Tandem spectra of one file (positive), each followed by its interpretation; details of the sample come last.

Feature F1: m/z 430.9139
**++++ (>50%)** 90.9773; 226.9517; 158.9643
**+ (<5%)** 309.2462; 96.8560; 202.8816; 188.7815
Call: Probably not a sample metabolite as such: salt cluster ion, C6H6O12Na7+. RT = 9.2 min

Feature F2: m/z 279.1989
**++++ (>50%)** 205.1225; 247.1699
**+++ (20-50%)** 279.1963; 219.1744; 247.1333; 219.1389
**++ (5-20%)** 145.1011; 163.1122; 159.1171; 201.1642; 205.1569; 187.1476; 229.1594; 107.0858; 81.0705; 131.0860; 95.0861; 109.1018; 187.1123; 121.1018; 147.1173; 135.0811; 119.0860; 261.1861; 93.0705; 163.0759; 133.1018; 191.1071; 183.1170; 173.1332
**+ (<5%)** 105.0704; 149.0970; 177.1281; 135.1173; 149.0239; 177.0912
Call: Not annotated. RT = 6.0 min

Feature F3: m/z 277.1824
**++++ (>50%)** 245.1539 [C16H21O2+ (loss of CH4O)]; 199.1486 [C15H19+ (loss of C2H6O3)]
**+++ (20-50%)** 157.1015 [C12H13+ (loss of C5H12O3)]
**++ (5-20%)** 217.1588 [C15H21O+ (loss of C2H4O2)]; 171.1171 [C13H15+ (loss of C4H10O3)]; 143.0859 [C11H11+ (loss of C6H14O3)]; 227.1441 [C16H19O+ (loss of CH6O2)]; 159.1169 [C12H15+ (loss of C5H10O3)]; 203.0893; 119.0861 [C9H11+ (loss of C8H14O3)]; 203.1427; 145.1013 [C11H13+ (loss of C6H12O3)]; 217.1233 [C14H17O2+ (loss of C3H8O)]; 189.0737; 203.1073 [C13H15O2+ (loss of C4H10O)]; 175.1121 [C12H15O+ (loss of C5H10O2)]; 189.0911 [C12H13O2+ (loss of C5H12O)]; 161.0965 [C11H13O+ (loss of C6H12O2)]; 277.1840 [C17H25O3+ (precursor)]; 245.1169; 133.1017 [C10H13+ (loss of C7H12O3)]; 121.1016 [C9H13+ (loss of C8H12O3)]; 95.0861 [C7H11+ (loss of C10H14O3)]; 189.1282 [C13H17O+ (loss of C4H8O2)]; 93.0705 [C7H9+ (loss of C10H16O3)]; 107.0863 [C8H11+ (loss of C9H14O3)]; 131.0858 [C10H11+ (loss of C7H14O3)]; 185.1331 [C14H17+ (loss of C3H8O3)]; 105.0705 [C8H9+ (loss of C9H16O3)]; 129.0703 [C10H9+ (loss of C7H16O3)]
**+ (<5%)** 81.0705 [C6H9+ (loss of C11H16O3)]; 173.1332 [C13H17+ (loss of C4H8O3)]; 199.1118 [C14H15O+ (loss of C3H10O2)]; 147.0807 [C10H11O+ (loss of C7H14O2)]; 175.0582; 217.1044
Call: Ion formula probably C17H25O3+. RT = 5.9 min

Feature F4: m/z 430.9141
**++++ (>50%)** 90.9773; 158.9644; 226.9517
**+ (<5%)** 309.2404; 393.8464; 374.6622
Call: Probably not a sample metabolite as such: salt cluster ion, C6H6O12Na7+. RT = 9.1 min

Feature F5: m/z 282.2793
**++++ (>50%)** 282.2794 [C18H36NO+ (precursor)]; 97.1017 [C7H13+ (loss of C11H23NO)]; 83.0862 [C6H11+ (loss of C12H25NO)]
**+++ (20-50%)** 247.2421 [C18H31+ (loss of H2O + NH3)]; 95.0861 [C7H11+ (loss of C11H25NO)]; 265.2529 [C18H33O+ (loss of NH3)]; 81.0706 [C6H9+]; 135.1171 [C10H15+ (loss of C8H21NO)]; 149.1325 [C11H17+ (loss of C7H19NO)]; 109.1016 [C8H13+ (loss of C10H23NO)]; 121.1014 [C9H13+ (loss of C9H23NO)]; 111.1173 [C8H15+ (loss of C10H21NO)]; 114.0916 [C6H12NO+ (loss of C12H24)]; 100.0762 [C5H10NO+ (loss of C13H26)]; 107.0859 [C8H11+ (loss of C10H25NO)]
**++ (5-20%)** 125.0963 [C8H13O+ (loss of C10H23N)]; 97.0653 [C6H9O+ (loss of C12H27N)]; 111.0808 [C7H11O+ (loss of C11H25N)]; 93.0705 [C7H9+ (loss of C11H27NO)]; 163.1483; 128.1073 [C7H14NO+ (loss of C11H22)]; 123.1171 [C9H15+ (loss of C9H21NO)]; 85.1020 [C6H13+ (loss of C12H23NO)]; 86.0605 [C4H8NO+ (loss of C14H28)]; 139.1123 [C9H15O+ (loss of C9H21N)]; 177.1636; 137.1328 [C10H17+ (loss of C8H19NO)]; 79.0549 [C6H7+]; 153.1278 [C10H17O+ (loss of C8H19N)]; 151.1485 [C11H19+ (loss of C7H17NO)]; 142.1229 [C8H16NO+ (loss of C10H20)]; 191.1802; 125.1328 [C9H17+ (loss of C9H19NO)]; 156.1388 [C9H18NO+ (loss of C9H18)]
**+ (<5%)** 240.2677; 170.1538 [C10H20NO+ (loss of C8H16)]
Call: Tentatively the lipid FA 18:1 amide (C18H35NO, [M+H]+). RT = 8.4 min

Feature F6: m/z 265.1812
**++++ (>50%)** 233.1538 [C15H21O2+ (loss of CH4O)]; 191.1434 [C13H19O+ (loss of C3H6O2)]
**+++ (20-50%)** 205.1227 [C13H17O2+ (loss of C3H8O)]; 233.1184; 205.1589 [C14H21O+ (loss of C2H4O2)]; 101.0602 [C5H9O2+ (loss of C11H16O)]; 129.0549 [C6H9O3+ (loss of C10H16)]
**++ (5-20%)** 173.1329 [C13H17+ (loss of C3H8O3)]; 187.1483 [C14H19+ (loss of C2H6O3)]; 145.1015 [C11H13+ (loss of C5H12O3)]; 215.1434 [C15H19O+ (loss of CH6O2)]; 147.1169 [C11H15+ (loss of C5H10O3)]; 163.0756 [C10H11O2+ (loss of C6H14O)]; 191.1071 [C12H15O2+ (loss of C4H10O)]; 265.1825 [C16H25O3+ (precursor)]; 149.0962 [C10H13O+ (loss of C6H12O2)]; 133.1014 [C10H13+ (loss of C6H12O3)]; 119.0860 [C9H11+ (loss of C7H14O3)]; 107.0860 [C8H11+ (loss of C8H14O3)]; 149.1329 [C11H17+ (loss of C5H8O3)]; 131.0857 [C10H11+ (loss of C6H14O3)]; 247.1691 [C16H23O2+ (loss of H2O)]; 159.1170 [C12H15+ (loss of C4H10O3)]; 197.1326 [C15H17+ (loss of CH8O3)]; 163.1118 [C11H15O+ (loss of C5H10O2)]; 105.0705 [C8H9+ (loss of C8H16O3)]; 121.1018 [C9H13+ (loss of C7H12O3)]; 177.0738; 163.0585; 135.0809 [C9H11O+ (loss of C7H14O2)]; 135.1171 [C10H15+ (loss of C6H10O3)]; 93.0705 [C7H9+ (loss of C9H16O3)]; 175.1123 [C12H15O+ (loss of C4H10O2)]; 173.0968; 123.0809 [C8H11O+ (loss of C8H14O2)]; 171.1177 [C13H15+ (loss of C3H10O3)]
Call: Likely formula C16H24O3 ([M+H]+, ion C16H25O3+). RT = 5.9 min

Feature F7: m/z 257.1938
**++++ (>50%)** 257.1936 [C15H29OS+ (precursor)]
**++ (5-20%)** 95.0861 [C7H11+ (loss of C8H18OS)]; 81.0705 [C6H9+ (loss of C9H20OS)]; 109.1016 [C8H13+ (loss of C7H16OS)]; 123.1171 [C9H15+ (loss of C6H14OS)]; 147.1168; 83.0863 [C6H11+ (loss of C9H18OS)]; 137.1327 [C10H17+ (loss of C5H12OS)]; 97.1017 [C7H13+ (loss of C8H16OS)]
**+ (<5%)** 193.1229; 111.1171 [C8H15+ (loss of C7H14OS)]; 77.0063 [C2H5OS+ (loss of C13H24)]; 121.1015 [C9H13+ (loss of C6H16OS)]; 197.1336; 181.1018; 151.1483 [C11H19+ (loss of C4H10OS)]; 239.1434; 197.0962; 125.1328 [C9H17+ (loss of C6H12OS)]; 119.0526 [C5H11OS+ (loss of C10H18)]; 215.1070; 165.1270; 187.1131; 207.2109 [C15H27+ (loss of H2OS)]; 169.1025; 183.1180; 107.0859 [C8H11+ (loss of C7H18OS)]; 91.0215 [C3H7OS+ (loss of C12H22)]; 229.1591; 211.1494; 133.0675; 133.1008 [C10H13+ (loss of C5H16OS)]; 105.0376 [C4H9OS+ (loss of C11H20)]; 195.1158; 145.1019; 91.0545 [C7H7+ (loss of C8H22OS)]
Call: Likely formula C15H28OS ([M+H]+, ion C15H29OS+). RT = 5.9 min

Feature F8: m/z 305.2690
**++++ (>50%)** 89.0603
**+++ (20-50%)** 85.1019 [C6H13+]; 133.0862
**++ (5-20%)** 151.0964 [C6H15O4+ (loss of C11H22)]; 121.1017 [C9H13+ (loss of C8H24O4)]; 273.1844
**+ (<5%)** 97.1017 [C7H13+]; 95.0862 [C7H11+]; 133.1017 [C10H13+ (loss of C7H24O4)]; 157.1006; 227.1809; 119.0856 [C9H11+ (loss of C8H26O4)]; 171.1165; 213.1651; 83.0863; 107.0709; 107.0863; 131.0858; 81.0703; 294.8541; 278.9071; 168.1827; 78.0130
Call: Tentatively 2-[2-(2-undecoxyethoxy)ethoxy]ethanol, CCCCCCCCCCCOCCOCCOCCO or a related isomer (C17H36O4, [M+H]+). Likely class: Organooxygen compounds. RT = 6.7 min.
Possible structures for C17H36O4 [M+H]+ (probability): 2-[2-(2-undecoxyethoxy)ethoxy]ethanol, CCCCCCCCCCCOCCOCCOCCO 69%; 2-[2-[2-(8-methyldecoxy)ethoxy]ethoxy]ethanol, CCC(C)CCCCCCCOCCOCCOCCO 3%; other 28%

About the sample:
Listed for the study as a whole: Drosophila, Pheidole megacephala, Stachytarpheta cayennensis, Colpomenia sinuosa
MS platform: Q Exactive
Method: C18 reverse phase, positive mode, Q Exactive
Latitude and longitude as deposited: 21.64 N, 158.06 W
Material: seawater dissolved organic matter
Extract: methanol (100%)
Data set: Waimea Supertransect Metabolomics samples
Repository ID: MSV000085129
